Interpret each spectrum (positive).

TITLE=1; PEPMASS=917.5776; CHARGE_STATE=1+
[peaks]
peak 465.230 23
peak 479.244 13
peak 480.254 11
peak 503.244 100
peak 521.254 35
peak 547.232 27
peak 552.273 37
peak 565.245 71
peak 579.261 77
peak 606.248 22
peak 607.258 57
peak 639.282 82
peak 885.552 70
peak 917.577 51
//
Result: Assigned ions: 885.552 C55H73N4O6+, 639.282 C36H39N4O7+, 607.258 C35H35N4O6+, 579.261 C34H35N4O5+, 565.245 C33H33N4O5+, 547.232 C33H31N4O4+. Ion formula probably C56H77N4O7+. Retention time: 681 s.
Structure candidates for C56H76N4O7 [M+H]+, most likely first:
- C=Cc1c(C)c2cc3nc(c4c5nc(cc6[nH]c(cc1[nH]2)c(C)c6CC)C(C)=C5C(=O)OC4(OC)C(=O)OC)C(CCC(=O)OCC=C(C)CCCC(C)CCCC(C)CCCC(C)C)C3C: 0.27
- C=Cc1c2[nH]c(c1C)C=C1N=C(C(=C(O)C(=O)OC)C3=NC(=CC4=NC(=C2)C(C)=C4CC)C(C)=C3C(=O)OC)C(CCC(=O)OCC=C(C)CCCC(C)CCCC(C)CCCC(C)C)C1C: 0.04
- other: 0.69

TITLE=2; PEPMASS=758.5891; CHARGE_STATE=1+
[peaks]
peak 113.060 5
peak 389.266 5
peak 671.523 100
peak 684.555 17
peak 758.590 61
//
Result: Formula candidates: C46H80NO7+ (score 0.09, explains 77%). Retention time: 676 s.

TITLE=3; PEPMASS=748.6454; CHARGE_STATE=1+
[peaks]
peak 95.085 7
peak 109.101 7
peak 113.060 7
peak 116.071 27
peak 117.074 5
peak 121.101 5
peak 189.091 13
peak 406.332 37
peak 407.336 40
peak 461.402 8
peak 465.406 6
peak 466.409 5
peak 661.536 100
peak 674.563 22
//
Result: Small ions: 121.101 C9H13+, 116.071 C5H10NO2+, 109.101 C8H13+, 95.085 C7H11+. Retention time: 685 s.

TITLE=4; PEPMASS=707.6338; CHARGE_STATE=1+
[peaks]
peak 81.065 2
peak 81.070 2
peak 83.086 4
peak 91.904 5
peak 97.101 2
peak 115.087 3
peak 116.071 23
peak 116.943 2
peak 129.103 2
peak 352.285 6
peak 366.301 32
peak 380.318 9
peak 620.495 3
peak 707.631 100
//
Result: Small ions: 116.071 C5H10NO2+, 115.087 C5H11N2O+, 97.101 C7H13+, 83.086 C6H11+, 81.070 C6H9+. Retention time: 674 s.

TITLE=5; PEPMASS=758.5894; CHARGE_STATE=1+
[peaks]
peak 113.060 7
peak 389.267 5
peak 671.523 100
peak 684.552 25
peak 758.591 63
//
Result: Formula candidates: C46H80NO7+ (score 0.20, explains 95%). Retention time: 664 s.

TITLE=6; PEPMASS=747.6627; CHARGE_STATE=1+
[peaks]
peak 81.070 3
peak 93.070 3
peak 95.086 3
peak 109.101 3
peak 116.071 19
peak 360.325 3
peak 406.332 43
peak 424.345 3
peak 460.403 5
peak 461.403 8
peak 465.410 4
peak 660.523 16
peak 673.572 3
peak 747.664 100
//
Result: Small ions: 116.071 C5H10NO2+, 109.101 C8H13+, 95.086 C7H11+, 93.070 C7H9+, 81.070 C6H9+. Retention time: 662 s.

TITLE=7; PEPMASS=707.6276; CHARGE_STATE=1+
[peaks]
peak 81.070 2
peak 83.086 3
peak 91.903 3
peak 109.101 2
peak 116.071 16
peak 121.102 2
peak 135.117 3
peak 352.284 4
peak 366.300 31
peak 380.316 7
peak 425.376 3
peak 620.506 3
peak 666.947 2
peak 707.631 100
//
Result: Small ions: 135.117 C10H15+, 121.102 C9H13+, 116.071 C5H10NO2+, 109.101 C8H13+, 83.086 C6H11+, 81.070 C6H9+. Retention time: 665 s.

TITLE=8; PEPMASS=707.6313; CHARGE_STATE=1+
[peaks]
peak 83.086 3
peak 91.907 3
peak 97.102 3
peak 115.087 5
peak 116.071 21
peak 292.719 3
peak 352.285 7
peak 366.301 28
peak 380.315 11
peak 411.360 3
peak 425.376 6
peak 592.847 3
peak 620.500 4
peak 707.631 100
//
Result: Formula candidates: C43H83N2O5+ (score 0.12, explains 73%). Small ions: 116.071 C5H10NO2+, 115.087 C5H11N2O+, 97.102 C7H13+, 83.086 C6H11+. Retention time: 683 s.

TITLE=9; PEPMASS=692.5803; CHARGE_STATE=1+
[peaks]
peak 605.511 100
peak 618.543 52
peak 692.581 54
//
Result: Likely inorganic or metal-containing ion. Retention time: 687 s.

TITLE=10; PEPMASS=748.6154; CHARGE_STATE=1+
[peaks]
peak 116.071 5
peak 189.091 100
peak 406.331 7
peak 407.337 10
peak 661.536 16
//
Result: Formula candidates: C45H82NO7+ (score 0.20, explains 92%). Small ions: 116.071 C5H10NO2+. Retention time: 669 s.

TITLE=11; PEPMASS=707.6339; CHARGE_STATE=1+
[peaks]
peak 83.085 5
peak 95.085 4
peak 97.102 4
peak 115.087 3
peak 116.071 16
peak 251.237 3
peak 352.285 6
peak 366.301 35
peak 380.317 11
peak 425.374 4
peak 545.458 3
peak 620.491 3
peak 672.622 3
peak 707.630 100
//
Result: Small ions: 116.071 C5H10NO2+, 115.087 C5H11N2O+, 97.102 C7H13+, 95.085 C7H11+, 83.085 C6H11+. Retention time: 686 s.

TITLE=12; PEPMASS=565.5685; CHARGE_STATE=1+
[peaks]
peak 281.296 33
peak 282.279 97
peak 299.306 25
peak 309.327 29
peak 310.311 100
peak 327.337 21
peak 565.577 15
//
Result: Assigned ions: 310.311 C20H40NO+, 309.327 C20H41N2+, 282.279 C18H36NO+, 281.296 C18H37N2+. Likely N-[2-(hexadecanoylamino)ethyl]octadecanamide, CCCCCCCCCCCCCCCCCC(=O)NCCNC(=O)CCCCCCCCCCCCCCC or a close isomer (C36H72N2O2, [M+H]+). Class: Fatty Acyls. Retention time: 679 s.
Structure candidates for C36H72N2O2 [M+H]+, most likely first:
- N-[2-(hexadecanoylamino)ethyl]octadecanamide, CCCCCCCCCCCCCCCCCC(=O)NCCNC(=O)CCCCCCCCCCCCCCC: 0.73
- other: 0.27

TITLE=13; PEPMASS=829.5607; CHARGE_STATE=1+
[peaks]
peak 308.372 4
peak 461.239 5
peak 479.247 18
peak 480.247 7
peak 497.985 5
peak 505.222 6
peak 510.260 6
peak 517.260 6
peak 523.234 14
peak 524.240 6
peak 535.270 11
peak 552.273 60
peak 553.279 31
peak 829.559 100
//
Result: Ion formula probably C53H73N4O4+. This ion alone may not settle the call. Retention time: 670 s.

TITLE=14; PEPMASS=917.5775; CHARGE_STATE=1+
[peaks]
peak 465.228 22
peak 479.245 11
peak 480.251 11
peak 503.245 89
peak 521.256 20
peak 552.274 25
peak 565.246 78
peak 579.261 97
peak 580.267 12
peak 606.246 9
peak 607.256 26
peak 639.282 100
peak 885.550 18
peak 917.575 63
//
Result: Ion formula probably C56H77N4O7+. Retention time: 676 s.
Structure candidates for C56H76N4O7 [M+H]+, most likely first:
- C=Cc1c(C)c2cc3nc(c4c5nc(cc6[nH]c(cc1[nH]2)c(C)c6CC)C(C)=C5C(=O)OC4(OC)C(=O)OC)C(CCC(=O)OCC=C(C)CCCC(C)CCCC(C)CCCC(C)C)C3C: 0.27
- C=Cc1c2[nH]c(c1C)C=C1N=C(C(=C(O)C(=O)OC)C3=NC(=CC4=NC(=C2)C(C)=C4CC)C(C)=C3C(=O)OC)C(CCC(=O)OCC=C(C)CCCC(C)CCCC(C)CCCC(C)C)C1C: 0.04
- other: 0.69

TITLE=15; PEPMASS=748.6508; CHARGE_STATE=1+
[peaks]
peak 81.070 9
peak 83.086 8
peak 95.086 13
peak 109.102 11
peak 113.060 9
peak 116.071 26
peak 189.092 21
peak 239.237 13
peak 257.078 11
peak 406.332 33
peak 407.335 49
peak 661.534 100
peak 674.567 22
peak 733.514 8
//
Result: Small ions: 116.071 C5H10NO2+, 109.102 C8H13+, 95.086 C7H11+, 83.086 C6H11+, 81.070 C6H9+. Retention time: 682 s.

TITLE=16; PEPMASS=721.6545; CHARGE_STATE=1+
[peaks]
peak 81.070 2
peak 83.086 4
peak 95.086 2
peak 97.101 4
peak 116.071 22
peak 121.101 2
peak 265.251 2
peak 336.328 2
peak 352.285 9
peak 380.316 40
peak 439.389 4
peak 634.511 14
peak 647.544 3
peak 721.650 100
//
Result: Small ions: 121.101 C9H13+, 116.071 C5H10NO2+, 97.101 C7H13+, 95.086 C7H11+, 83.086 C6H11+, 81.070 C6H9+. Retention time: 678 s.

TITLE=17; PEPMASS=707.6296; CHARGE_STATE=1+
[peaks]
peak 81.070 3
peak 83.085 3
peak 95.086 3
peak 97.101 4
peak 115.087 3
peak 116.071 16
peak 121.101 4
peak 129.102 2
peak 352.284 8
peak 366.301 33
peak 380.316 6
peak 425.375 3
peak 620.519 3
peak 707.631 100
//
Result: Formula candidates: C43H83N2O5+ (score 0.19, explains 86%). Small ions: 121.101 C9H13+, 116.071 C5H10NO2+, 115.087 C5H11N2O+, 97.101 C7H13+, 95.086 C7H11+, 83.085 C6H11+, 81.070 C6H9+. Retention time: 661 s.

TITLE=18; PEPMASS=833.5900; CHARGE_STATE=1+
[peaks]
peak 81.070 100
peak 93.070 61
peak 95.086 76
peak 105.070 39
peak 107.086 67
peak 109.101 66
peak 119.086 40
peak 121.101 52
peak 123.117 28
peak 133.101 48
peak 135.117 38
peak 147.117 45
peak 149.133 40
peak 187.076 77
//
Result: Small ions: 147.117 C11H15+, 133.101 C10H13+, 121.101 C9H13+, 109.101 C8H13+, 107.086 C8H11+, 95.086 C7H11+, 93.070 C7H9+, 81.070 C6H9+. Retention time: 669 s.

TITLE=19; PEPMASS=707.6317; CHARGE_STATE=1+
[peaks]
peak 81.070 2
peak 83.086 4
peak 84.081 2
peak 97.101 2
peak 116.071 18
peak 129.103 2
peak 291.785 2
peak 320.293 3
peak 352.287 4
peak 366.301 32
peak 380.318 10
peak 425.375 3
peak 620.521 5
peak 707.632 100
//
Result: Formula candidates: C43H83N2O5+ (score 0.27, explains 88%). Small ions: 129.103 C6H13N2O+, 116.071 C5H10NO2+, 97.101 C7H13+, 84.081 C5H10N+, 83.086 C6H11+, 81.070 C6H9+. Retention time: 675 s.

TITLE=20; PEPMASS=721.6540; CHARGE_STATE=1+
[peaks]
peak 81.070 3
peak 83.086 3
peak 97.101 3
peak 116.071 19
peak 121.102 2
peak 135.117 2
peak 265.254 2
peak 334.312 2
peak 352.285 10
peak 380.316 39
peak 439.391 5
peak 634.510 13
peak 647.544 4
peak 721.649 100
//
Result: Small ions: 135.117 C10H15+, 121.102 C9H13+, 116.071 C5H10NO2+, 97.101 C7H13+, 83.086 C6H11+, 81.070 C6H9+. Retention time: 683 s.

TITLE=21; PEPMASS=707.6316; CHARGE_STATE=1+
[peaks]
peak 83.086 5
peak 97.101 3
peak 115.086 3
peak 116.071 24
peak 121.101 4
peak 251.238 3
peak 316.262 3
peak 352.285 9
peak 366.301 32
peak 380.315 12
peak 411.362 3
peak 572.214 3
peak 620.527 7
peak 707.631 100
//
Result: Formula candidates: C43H83N2O5+ (score 0.25, explains 84%). Small ions: 121.101 C9H13+, 116.071 C5H10NO2+, 115.086 C5H11N2O+, 97.101 C7H13+, 83.086 C6H11+. Retention time: 687 s.

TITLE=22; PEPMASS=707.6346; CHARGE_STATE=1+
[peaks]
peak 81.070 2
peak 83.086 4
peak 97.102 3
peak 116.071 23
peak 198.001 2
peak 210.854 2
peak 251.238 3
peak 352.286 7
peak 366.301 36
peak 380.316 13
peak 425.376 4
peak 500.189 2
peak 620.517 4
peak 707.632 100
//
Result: Small ions: 116.071 C5H10NO2+, 97.102 C7H13+, 83.086 C6H11+, 81.070 C6H9+. Retention time: 667 s.

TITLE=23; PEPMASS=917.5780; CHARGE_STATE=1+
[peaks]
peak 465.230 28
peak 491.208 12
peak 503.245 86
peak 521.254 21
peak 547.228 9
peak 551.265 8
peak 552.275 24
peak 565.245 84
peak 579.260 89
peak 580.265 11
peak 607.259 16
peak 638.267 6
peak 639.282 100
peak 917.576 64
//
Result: Peaks explained: 639.282 C36H39N4O7+, 579.260 C34H35N4O5+. Ion formula probably C56H77N4O7+. Retention time: 670 s.
Structure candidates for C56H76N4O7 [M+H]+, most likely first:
- C=Cc1c(C)c2cc3nc(c4c5nc(cc6[nH]c(cc1[nH]2)c(C)c6CC)C(C)=C5C(=O)OC4(OC)C(=O)OC)C(CCC(=O)OCC=C(C)CCCC(C)CCCC(C)CCCC(C)C)C3C: 0.27
- C=Cc1c2[nH]c(c1C)C=C1N=C(C(=C(O)C(=O)OC)C3=NC(=CC4=NC(=C2)C(C)=C4CC)C(C)=C3C(=O)OC)C(CCC(=O)OCC=C(C)CCCC(C)CCCC(C)CCCC(C)C)C1C: 0.04
- other: 0.69

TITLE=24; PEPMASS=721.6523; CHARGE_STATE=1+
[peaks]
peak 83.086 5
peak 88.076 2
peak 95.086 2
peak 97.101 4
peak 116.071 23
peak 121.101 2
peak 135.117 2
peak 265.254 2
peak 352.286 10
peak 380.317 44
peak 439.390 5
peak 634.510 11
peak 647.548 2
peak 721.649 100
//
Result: Small ions: 135.117 C10H15+, 121.101 C9H13+, 116.071 C5H10NO2+, 97.101 C7H13+, 95.086 C7H11+, 88.076 C4H10NO+, 83.086 C6H11+. Retention time: 667 s.

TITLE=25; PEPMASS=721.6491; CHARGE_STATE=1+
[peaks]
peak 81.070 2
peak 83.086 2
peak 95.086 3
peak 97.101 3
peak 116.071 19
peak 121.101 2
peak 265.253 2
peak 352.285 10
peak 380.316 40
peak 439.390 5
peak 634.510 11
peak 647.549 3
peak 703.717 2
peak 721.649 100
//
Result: Small ions: 116.071 C5H10NO2+, 97.101 C7H13+, 95.086 C7H11+, 83.086 C6H11+, 81.070 C6H9+. Retention time: 662 s.

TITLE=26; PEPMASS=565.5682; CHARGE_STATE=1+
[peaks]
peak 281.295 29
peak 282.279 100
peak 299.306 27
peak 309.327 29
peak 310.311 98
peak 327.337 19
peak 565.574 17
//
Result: Fragments: 310.311 C20H40NO+, 282.279 C18H36NO+. Likely N-[2-(hexadecanoylamino)ethyl]octadecanamide, CCCCCCCCCCCCCCCCCC(=O)NCCNC(=O)CCCCCCCCCCCCCCC or a close isomer (C36H72N2O2, [M+H]+). Class: Fatty Acyls. Retention time: 686 s.
Structure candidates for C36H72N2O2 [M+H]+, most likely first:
- N-[2-(hexadecanoylamino)ethyl]octadecanamide, CCCCCCCCCCCCCCCCCC(=O)NCCNC(=O)CCCCCCCCCCCCCCC: 0.73
- other: 0.27

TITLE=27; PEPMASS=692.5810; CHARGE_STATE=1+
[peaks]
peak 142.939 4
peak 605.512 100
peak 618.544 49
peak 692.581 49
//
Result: Likely inorganic or metal-containing ion. Retention time: 680 s.

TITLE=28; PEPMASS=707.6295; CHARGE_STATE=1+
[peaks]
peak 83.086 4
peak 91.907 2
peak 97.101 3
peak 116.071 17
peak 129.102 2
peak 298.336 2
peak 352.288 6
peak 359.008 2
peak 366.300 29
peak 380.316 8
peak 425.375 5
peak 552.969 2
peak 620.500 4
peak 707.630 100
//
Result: Formula candidates: C43H83N2O5+ (score 0.16, explains 80%). Small ions: 116.071 C5H10NO2+, 97.101 C7H13+, 83.086 C6H11+. Retention time: 672 s.

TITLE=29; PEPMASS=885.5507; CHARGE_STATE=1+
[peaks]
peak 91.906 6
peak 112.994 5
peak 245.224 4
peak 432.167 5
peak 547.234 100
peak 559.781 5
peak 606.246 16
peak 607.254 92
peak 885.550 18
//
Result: Fragment formulas: 607.254 C35H35N4O6+, 547.234 C33H31N4O4+, 245.224 C13H29N2O2+. Ion C55H73N4O6+, likely [M+H]+ of C55H72N4O6; structure open. Class: Tetrapyrroles and derivatives. Retention time: 682 s.
Structure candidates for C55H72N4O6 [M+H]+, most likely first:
- Pheophytin-b, C=Cc1c(C)c2cc3nc(c4c5[nH]c(cc6nc(cc1[nH]2)C(C=O)=C6CC)c(C)c5C(=O)C4C(=O)OC)C(CCC(=O)OCC=C(C)CCCC(C)CCCC(C)CCCC(C)C)C3C: 0.56
- other: 0.44

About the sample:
Mass spectrometer: Q Exactive
This injection: run type: blank
Dataset: South African Stromatolites 03/18 Scoenmakerskop
Repository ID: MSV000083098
